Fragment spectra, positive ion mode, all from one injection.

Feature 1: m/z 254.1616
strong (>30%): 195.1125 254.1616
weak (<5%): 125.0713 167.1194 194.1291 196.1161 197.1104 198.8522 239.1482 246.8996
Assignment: Tentatively Verpacamide A, NC(N)=NCCCC1NC(=O)C2CCCN2C1=O or a related isomer (C11H19N5O2, [M+H]+). Likely class: Carboxylic acids and derivatives. A better scan would help confirm this. Retention 1.9 min.
Candidates for C11H19N5O2 [M+H]+, with the chance of each: Verpacamide A, NC(N)=NCCCC1NC(=O)C2CCCN2C1=O 54%; none of these 46%
Peak assignments: m/z 125.0713 C6H9N2O+; m/z 194.1291 C10H16N3O+ (CH4N2O lost); m/z 195.1125 C10H15N2O2+ (CH5N3 lost); m/z 254.1616 C11H20N5O2+ precursor

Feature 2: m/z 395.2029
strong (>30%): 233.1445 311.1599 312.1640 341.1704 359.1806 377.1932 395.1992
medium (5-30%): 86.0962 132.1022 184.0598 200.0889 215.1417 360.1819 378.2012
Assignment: Ranked ion formulas (unconfirmed): C17H35N2O4S2+ 0.10. Precursor loses 2 H2O to 359.1806, 3 H2O to 341.1704. By mass alone: 132.1022 C6H14NO2+, 86.0962 C5H12N+. Retention 2.2 min.

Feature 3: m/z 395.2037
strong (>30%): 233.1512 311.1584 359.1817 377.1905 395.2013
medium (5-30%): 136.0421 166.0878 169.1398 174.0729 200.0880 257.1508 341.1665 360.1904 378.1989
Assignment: Precursor loses 2 H2O to 359.1817, C6H10O5 to 233.1512. Retention 2.1 min.

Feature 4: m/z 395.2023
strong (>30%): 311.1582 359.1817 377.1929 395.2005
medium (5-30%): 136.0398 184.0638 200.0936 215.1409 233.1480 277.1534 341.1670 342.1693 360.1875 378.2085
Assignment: Best ion formula, uncertain: C16H31N2O9+. Retention 2.2 min.

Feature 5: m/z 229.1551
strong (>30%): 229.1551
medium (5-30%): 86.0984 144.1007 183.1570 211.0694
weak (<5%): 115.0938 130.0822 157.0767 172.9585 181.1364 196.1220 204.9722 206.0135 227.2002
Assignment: Ion formula C11H21N2O3+; adduct and structure open. A better scan would help confirm this. Retention 2.2 min.

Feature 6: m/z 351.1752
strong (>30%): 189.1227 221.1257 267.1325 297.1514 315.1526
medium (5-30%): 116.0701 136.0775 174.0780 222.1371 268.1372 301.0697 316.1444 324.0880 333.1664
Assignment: C14H27N2O8+; most likely C14H26N2O8 as [M+H]+. No structure assigned. A better scan would help confirm this. Retention 2.1 min.
Candidates for C14H26N2O8 [M+H]+, with the chance of each: CC(C)CC(NC(=O)CNCC(=O)C(O)C(O)C(O)CO)C(=O)O (in silico) 7%; CC(C)CC(NC(=O)CNC(C=O)C(O)C(O)C(O)CO)C(=O)O (in silico) 6%; none of these 87%
Peak assignments: m/z 116.0701 C5H10NO2+; m/z 174.0780 C10H10N2O+•; m/z 189.1227 C8H17N2O3+; m/z 267.1325 C13H19N2O4+ (CH8O4 lost)

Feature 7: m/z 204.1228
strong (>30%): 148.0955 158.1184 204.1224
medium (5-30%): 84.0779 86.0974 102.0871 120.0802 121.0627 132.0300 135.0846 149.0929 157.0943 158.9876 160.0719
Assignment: Ion formula C9H18NO4+; adduct and structure open. Retention 2.1 min.

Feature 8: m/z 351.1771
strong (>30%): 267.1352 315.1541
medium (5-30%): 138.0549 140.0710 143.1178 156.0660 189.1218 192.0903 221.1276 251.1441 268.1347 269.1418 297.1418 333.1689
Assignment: Best ion formula, uncertain: C14H27N2O8+. A better scan would help confirm this. Retention 2.1 min.

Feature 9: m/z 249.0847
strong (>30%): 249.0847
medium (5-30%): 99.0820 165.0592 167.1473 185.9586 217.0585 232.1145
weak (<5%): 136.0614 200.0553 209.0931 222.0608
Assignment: Ion formula C10H14N2NaO4+; adduct and structure open. This ion alone may not settle the call. Retention 2.0 min.

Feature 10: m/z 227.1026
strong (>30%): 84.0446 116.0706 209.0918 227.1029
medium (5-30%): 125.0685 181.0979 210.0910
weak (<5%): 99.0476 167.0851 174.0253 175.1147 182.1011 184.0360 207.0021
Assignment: Tentatively Cyclo(Pro-Glu), O=C(O)CCC1NC(=O)C2CCCN2C1=O or a related isomer (C10H14N2O4, [M+H]+). A better scan would help confirm this. Retention 1.9 min.
Candidates for C10H14N2O4 [M+H]+, with the chance of each: Cyclo(Pro-Glu), O=C(O)CCC1NC(=O)C2CCCN2C1=O 58%; PyroGlu-Pro, O=C1CCC(C(=O)N2CCCC2C(=O)O)N1 3%; none of these 39%
Peak assignments: m/z 84.0446 C4H6NO+; m/z 116.0706 C5H10NO2+; m/z 209.0918 C10H13N2O3+ (H2O lost); m/z 227.1029 C10H15N2O4+ precursor

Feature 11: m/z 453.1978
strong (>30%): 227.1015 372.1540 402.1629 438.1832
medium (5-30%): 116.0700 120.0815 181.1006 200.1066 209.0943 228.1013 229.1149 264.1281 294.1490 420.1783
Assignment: Best ion formula, uncertain: C20H29N4O8+. This ion alone may not settle the call. Retention 2.0 min.
Peak assignments: m/z 116.0700 C5H10NO2+; m/z 120.0815 C8H10N+; m/z 181.1006 C14H13+; m/z 200.1066 C13H14NO+; m/z 209.0943 C13H11N3+•; m/z 227.1015 C10H15N2O4+; m/z 228.1013 C14H14NO2+; m/z 294.1490 C19H20NO2+; m/z 372.1540 C19H22N3O5+ (CH7NO3 lost)

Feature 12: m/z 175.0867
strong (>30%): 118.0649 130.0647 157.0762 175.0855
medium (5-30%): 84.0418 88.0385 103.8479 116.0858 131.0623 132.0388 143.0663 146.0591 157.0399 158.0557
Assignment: C10H11N2O+; most likely C10H10N2O as [M+H]+. No structure assigned. Likely class: Indoles and derivatives. A better scan would help confirm this. Retention 2.2 min.
Candidates for C10H10N2O [M+H]+, with the chance of each: indole-3-acetamide, NC(=O)Cc1c[nH]c2ccccc12 27%; none of these 73%
Peak assignments: m/z 118.0649 C8H8N+ (C2H3NO lost); m/z 130.0647 C9H8N+ (CH3NO lost); m/z 146.0591 C9H8NO+ (CH3N lost); m/z 157.0762 C10H9N2+ (H2O lost); m/z 175.0855 C10H11N2O+ precursor

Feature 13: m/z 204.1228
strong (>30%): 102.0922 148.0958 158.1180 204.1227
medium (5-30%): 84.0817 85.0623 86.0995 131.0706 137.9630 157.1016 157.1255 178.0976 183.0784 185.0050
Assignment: Ion formula C9H18NO4+; adduct and structure open. A better scan would help confirm this. Retention 2.1 min.
Peak assignments: m/z 131.0706 C6H11O3+ (C3H7NO lost); m/z 148.0958 C6H14NO3+ (C3H4O lost); m/z 158.1180 C8H16NO2+ (CH2O2 lost); m/z 204.1227 C9H18NO4+ precursor

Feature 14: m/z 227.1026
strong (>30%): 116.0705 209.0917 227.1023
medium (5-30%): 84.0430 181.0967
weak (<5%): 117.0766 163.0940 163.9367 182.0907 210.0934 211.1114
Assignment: Tentatively PyroGlu-Pro, O=C1CCC(C(=O)N2CCCC2C(=O)O)N1 or a related isomer (C10H14N2O4, [M+H]+). Likely class: Carboxylic acids and derivatives. A better scan would help confirm this. Retention 2.0 min.
Candidates for C10H14N2O4 [M+H]+, with the chance of each: PyroGlu-Pro, O=C1CCC(C(=O)N2CCCC2C(=O)O)N1 18%; CC1=NC(C(=O)N2CCCC2C(=O)O)CO1 5%; none of these 77%
Peak assignments: m/z 116.0705 C5H10NO2+; m/z 181.0967 C9H13N2O2+ (CH2O2 lost); m/z 209.0917 C10H13N2O3+ (H2O lost); m/z 227.1023 C10H15N2O4+ precursor

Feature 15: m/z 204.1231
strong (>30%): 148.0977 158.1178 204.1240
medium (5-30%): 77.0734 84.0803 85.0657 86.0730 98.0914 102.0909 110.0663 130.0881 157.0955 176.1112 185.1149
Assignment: Ion formula C9H18NO4+; adduct and structure open. A better scan would help confirm this. Retention 2.2 min.
Peak assignments: m/z 84.0803 C5H10N+; m/z 102.0909 C5H12NO+; m/z 158.1178 C8H16NO2+ (CH2O2 lost); m/z 204.1240 C9H18NO4+ precursor

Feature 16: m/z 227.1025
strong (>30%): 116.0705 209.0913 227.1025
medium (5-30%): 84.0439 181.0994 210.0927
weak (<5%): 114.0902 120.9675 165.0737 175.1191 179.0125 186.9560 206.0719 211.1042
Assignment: Tentatively Cyclo(Pro-Glu), O=C(O)CCC1NC(=O)C2CCCN2C1=O or a related isomer (C10H14N2O4, [M+H]+). A better scan would help confirm this. Retention 1.8 min.
Candidates for C10H14N2O4 [M+H]+, with the chance of each: Cyclo(Pro-Glu), O=C(O)CCC1NC(=O)C2CCCN2C1=O 58%; PyroGlu-Pro, O=C1CCC(C(=O)N2CCCC2C(=O)O)N1 3%; none of these 39%
Peak assignments: m/z 84.0439 C4H6NO+; m/z 114.0902 C6H12NO+; m/z 116.0705 C5H10NO2+; m/z 209.0913 C10H13N2O3+ (H2O lost); m/z 227.1025 C10H15N2O4+ precursor

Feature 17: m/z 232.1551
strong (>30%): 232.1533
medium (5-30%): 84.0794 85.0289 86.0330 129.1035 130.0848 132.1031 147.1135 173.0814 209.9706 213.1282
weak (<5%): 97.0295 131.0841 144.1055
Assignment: Ion formula C11H22NO4+; adduct and structure open. A better scan would help confirm this. Retention 1.9 min.

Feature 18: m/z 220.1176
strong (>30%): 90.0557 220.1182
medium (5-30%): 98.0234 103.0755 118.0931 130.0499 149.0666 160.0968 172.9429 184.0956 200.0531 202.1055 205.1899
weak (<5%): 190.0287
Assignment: [M+H]+ of C9H17NO5; best candidate, uncertain: pantothenic acid, CC(C)(CO)C(O)C(=O)NCCC(=O)O. Retention 1.9 min.
Candidates for C9H17NO5 [M+H]+, with the chance of each: pantothenic acid, CC(C)(CO)C(O)C(=O)NCCC(=O)O 56%; none of these 44%
Peak assignments: m/z 90.0557 C3H8NO2+; m/z 98.0234 C4H4NO2+; m/z 103.0755 C5H11O2+; m/z 130.0499 C5H8NO3+ (C4H10O2 lost); m/z 160.0968 C7H14NO3+ (C2H4O2 lost); m/z 184.0956 C9H14NO3+ (2 H2O lost); m/z 220.1182 C9H18NO5+ precursor

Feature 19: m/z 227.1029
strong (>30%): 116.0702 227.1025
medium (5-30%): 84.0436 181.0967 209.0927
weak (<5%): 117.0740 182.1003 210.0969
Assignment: Tentatively PyroGlu-Pro, O=C1CCC(C(=O)N2CCCC2C(=O)O)N1 or a related isomer (C10H14N2O4, [M+H]+). Retention 2.1 min.
Candidates for C10H14N2O4 [M+H]+, with the chance of each: PyroGlu-Pro, O=C1CCC(C(=O)N2CCCC2C(=O)O)N1 53%; CC1=NC(C(=O)N2CCCC2C(=O)O)CO1 5%; Cyclo(Pro-Glu), O=C(O)CCC1NC(=O)C2CCCN2C1=O 3%; none of these 39%
Peak assignments: m/z 84.0436 C4H6NO+; m/z 116.0702 C5H10NO2+; m/z 181.0967 C9H13N2O2+ (CH2O2 lost); m/z 227.1025 C10H15N2O4+ precursor

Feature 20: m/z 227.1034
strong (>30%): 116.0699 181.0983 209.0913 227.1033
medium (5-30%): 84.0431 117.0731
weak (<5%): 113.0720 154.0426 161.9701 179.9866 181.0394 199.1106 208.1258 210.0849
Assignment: Tentatively Cyclo(Pro-Glu), O=C(O)CCC1NC(=O)C2CCCN2C1=O or a related isomer (C10H14N2O4, [M+H]+). A better scan would help confirm this. Retention 1.9 min.
Candidates for C10H14N2O4 [M+H]+, with the chance of each: Cyclo(Pro-Glu), O=C(O)CCC1NC(=O)C2CCCN2C1=O 56%; PyroGlu-Pro, O=C1CCC(C(=O)N2CCCC2C(=O)O)N1 3%; none of these 41%
Peak assignments: m/z 116.0699 C5H10NO2+; m/z 209.0913 C10H13N2O3+ (H2O lost); m/z 227.1033 C10H15N2O4+ precursor

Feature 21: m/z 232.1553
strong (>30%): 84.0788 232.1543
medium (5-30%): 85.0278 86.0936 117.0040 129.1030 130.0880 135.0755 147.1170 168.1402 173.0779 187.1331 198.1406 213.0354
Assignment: Ion formula C11H22NO4+; adduct and structure open. A better scan would help confirm this. Retention 1.9 min.

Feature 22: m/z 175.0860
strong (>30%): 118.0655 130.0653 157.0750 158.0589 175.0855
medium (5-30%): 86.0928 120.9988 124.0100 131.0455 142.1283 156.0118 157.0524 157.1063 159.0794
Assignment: Ranked ion formulas (unconfirmed): C10H11N2O+ 0.84. If right, neutral C10H10N2O, [M+H]+. If C10H11N2O+: main product ions: 158.0589 C10H8NO+, 157.0750 C10H9N2+, 130.0653 C9H8N+, 118.0655 C8H8N+. Precursor loses NH3 to 158.0589, H2O to 157.0750, CH3NO to 130.0653. Retention 2.2 min.

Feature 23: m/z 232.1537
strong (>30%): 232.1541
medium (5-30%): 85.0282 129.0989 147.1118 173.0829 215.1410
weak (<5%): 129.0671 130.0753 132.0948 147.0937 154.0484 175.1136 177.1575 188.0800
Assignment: Ion formula C11H22NO4+; adduct and structure open. A better scan would help confirm this. Retention 1.9 min.

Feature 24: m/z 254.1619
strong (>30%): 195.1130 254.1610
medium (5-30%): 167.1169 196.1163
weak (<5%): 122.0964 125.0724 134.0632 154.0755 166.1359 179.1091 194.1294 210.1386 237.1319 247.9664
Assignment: Tentatively Verpacamide A, NC(N)=NCCCC1NC(=O)C2CCCN2C1=O or a related isomer (C11H19N5O2, [M+H]+). Likely class: Carboxylic acids and derivatives. A better scan would help confirm this. Retention 1.9 min.
Candidates for C11H19N5O2 [M+H]+, with the chance of each: Verpacamide A, NC(N)=NCCCC1NC(=O)C2CCCN2C1=O 51%; none of these 49%
Peak assignments: m/z 167.1169 C9H15N2O+ (C2H5N3O lost); m/z 195.1130 C10H15N2O2+ (CH5N3 lost); m/z 254.1610 C11H20N5O2+ precursor

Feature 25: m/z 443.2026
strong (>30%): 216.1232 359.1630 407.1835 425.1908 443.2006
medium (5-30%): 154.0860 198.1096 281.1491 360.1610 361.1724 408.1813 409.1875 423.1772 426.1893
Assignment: Precursor loses H2O to 425.1908, C6H10O5 to 281.1491. By mass alone: 154.0860 C8H12NO2+. Retention 2.2 min.

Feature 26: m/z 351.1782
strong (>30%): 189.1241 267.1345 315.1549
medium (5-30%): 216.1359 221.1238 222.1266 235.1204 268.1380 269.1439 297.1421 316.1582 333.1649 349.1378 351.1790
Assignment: C14H27N2O8+; most likely C14H26N2O8 as [M+H]+. No structure assigned. Retention 2.1 min.

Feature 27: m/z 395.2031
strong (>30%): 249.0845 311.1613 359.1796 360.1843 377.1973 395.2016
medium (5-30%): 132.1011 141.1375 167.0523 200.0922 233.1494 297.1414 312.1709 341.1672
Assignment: Precursor loses C6H10O5 to 233.1494. Retention 2.1 min.

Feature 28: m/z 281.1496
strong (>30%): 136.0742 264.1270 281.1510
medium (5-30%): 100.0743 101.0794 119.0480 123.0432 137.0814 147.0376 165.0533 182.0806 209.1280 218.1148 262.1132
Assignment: No confident match or formula. Retention 2.2 min.

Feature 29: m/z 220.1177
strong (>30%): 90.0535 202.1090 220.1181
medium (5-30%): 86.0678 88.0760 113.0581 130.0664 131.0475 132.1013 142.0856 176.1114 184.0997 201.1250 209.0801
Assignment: C9H18NO5+; most likely C9H17NO5 as [M+H]+. No structure assigned. Retention 2.0 min.

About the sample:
Source: Homo sapiens
Instrument: maXis impact HD
Preparation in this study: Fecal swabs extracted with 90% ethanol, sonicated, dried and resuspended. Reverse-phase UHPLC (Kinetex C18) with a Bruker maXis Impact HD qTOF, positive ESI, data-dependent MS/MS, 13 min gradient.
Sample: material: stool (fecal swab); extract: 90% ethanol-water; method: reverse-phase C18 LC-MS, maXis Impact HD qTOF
Project: American Gut Phase 1 - Metabolomics
MassIVE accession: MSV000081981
